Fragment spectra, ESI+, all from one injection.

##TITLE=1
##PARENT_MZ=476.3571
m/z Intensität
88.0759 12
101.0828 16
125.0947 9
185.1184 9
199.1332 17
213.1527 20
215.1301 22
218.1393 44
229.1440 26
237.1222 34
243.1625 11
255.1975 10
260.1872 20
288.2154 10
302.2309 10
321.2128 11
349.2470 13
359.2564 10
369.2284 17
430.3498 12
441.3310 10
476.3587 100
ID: Losses from the precursor: CH2O2 to 430.3498. Formula candidates: C25H50NO7+ (87% of fragment height). Top candidate: [M+H]+ of C25H49NO7. If C25H50NO7+: main product ions: 430.3498 C24H48NO5+, 359.2564 C23H35O3+, 302.2309 C16H32NO4+, 288.2154 C15H30NO4+, 260.1872 C13H26NO4+, 229.1440 C12H21O4+, 218.1393 C10H20NO4+, 199.1332 C11H19O3+, 185.1184 C10H17O3+, 88.0759 C4H10NO+. tR 358 s.

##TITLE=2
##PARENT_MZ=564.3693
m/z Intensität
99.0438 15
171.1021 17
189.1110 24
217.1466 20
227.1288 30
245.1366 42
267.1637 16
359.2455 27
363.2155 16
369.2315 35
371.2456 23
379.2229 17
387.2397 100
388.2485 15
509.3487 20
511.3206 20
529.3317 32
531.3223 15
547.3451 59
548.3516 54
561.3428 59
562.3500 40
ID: Losses from the precursor: NH3 to 547.3451, H2O + NH3 to 529.3317. Formula candidates: C35H50NO5+ (96% of fragment height). tR 320 s.

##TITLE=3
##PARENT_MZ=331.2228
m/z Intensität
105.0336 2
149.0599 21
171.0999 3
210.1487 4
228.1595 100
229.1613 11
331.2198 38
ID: Formula candidates: C16H31N2O5+ (73% of fragment height). Top candidate: [M+H]+ of C16H30N2O5. If C16H31N2O5+: fragments: 228.1595 C12H22NO3+, 210.1487 C12H20NO2+, 149.0599 C9H9O2+. tR 144 s.

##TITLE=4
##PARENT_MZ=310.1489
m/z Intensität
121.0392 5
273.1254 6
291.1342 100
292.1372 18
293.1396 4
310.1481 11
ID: Tentative composition C15H21N2O5+. The selected precursor is its M+1 isotope peak. tR 198 s.

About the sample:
Species named by the depositors: Homo sapiens
MS platform: maXis
Preparation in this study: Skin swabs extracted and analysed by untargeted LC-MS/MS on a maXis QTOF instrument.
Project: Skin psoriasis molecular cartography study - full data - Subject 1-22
Tags: Skin, Psoriasis
